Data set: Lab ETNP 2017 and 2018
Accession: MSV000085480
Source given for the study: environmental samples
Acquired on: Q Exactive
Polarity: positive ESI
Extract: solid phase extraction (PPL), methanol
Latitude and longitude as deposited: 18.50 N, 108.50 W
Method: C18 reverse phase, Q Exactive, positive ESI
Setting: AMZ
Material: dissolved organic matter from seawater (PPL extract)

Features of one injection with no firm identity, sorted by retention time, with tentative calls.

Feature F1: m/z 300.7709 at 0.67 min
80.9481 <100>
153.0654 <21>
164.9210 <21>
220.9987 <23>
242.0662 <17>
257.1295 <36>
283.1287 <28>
Reads as inorganic or metal-containing ion. This scan alone may not settle the call. Estimated probability 0.78.

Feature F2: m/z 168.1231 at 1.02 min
84.9598 <9>
85.9633 <2>
89.0598 <100> "C4H9O2+"
102.9705 <3>
107.0703 <6> "C4H11O3+"
120.9810 <2>
126.0550 <3>
133.0860 <10> "C6H13O3+"
151.0966 <45> "C6H15O4+"
Likely Triethylene glycol, OCCOCCOCCO (C6H14O4, [M+NH4]+). Class: Organooxygen compounds. Estimated probability 0.81.
Ranked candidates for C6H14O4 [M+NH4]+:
- Triethylene glycol, OCCOCCOCCO: 0.81
- something else: 0.19

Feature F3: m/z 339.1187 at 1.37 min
275.1006 <14> "C11H17NO7+•"
276.0874 <11> "C14H14NO5+"
279.0981 <10> "C13H15N2O5+"
293.1116 <24>
295.2128 <9>
303.0978 <23> "C15H15N2O5+"
321.1077 <66> "C15H17N2O6+"
321.1453 <23>
322.0935 <10>
339.1185 <100> "C15H19N2O7+ precursor"
Likely formula C15H18N2O7 ([M+H]+, ion C15H19N2O7+). Estimated probability 0.85.

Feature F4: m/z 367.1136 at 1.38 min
303.0971 <39> "C15H15N2O5+"
305.1151 <16>
305.1497 <14>
321.1075 <53> "C15H17N2O6+"
331.0881 <22>
331.1263 <21>
349.1023 <89> "C16H17N2O7+"
349.1397 <42>
350.0869 <14> "C16H16NO8+"
367.1131 <100> "C16H19N2O8+ precursor"
The ion is C16H19N2O8+. This scan alone may not settle the call. Estimated probability 0.92.

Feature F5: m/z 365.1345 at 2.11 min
158.0842 <9> "C10H10N2+•"
255.1025 <7> "C16H15O3+"
301.1142 <13>
319.1275 <19>
329.1116 <8>
347.0846 <8>
347.1234 <47> "C17H19N2O6+"
347.1614 <8>
348.1085 <10> "C17H18NO7+"
365.1346 <100> "C17H21N2O7+ precursor"
Ion formula probably C17H21N2O7+. Estimated probability 0.67.

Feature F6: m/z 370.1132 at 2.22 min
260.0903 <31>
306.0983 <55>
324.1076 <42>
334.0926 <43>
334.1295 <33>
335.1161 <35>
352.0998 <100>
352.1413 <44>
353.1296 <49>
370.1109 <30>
Ion formula probably C16H20NO9+.

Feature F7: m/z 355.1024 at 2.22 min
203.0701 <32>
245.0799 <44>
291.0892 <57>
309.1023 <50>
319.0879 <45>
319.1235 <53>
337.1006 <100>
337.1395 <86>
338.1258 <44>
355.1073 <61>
Probably not a sample metabolite as such: calcium adduct ion, CaC14H23N2O4S+. Estimated probability 0.54.

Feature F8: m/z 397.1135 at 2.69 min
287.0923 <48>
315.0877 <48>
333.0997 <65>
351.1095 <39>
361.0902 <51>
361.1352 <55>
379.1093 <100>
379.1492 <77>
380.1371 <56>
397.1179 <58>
Ion formula probably C18H21O10+.
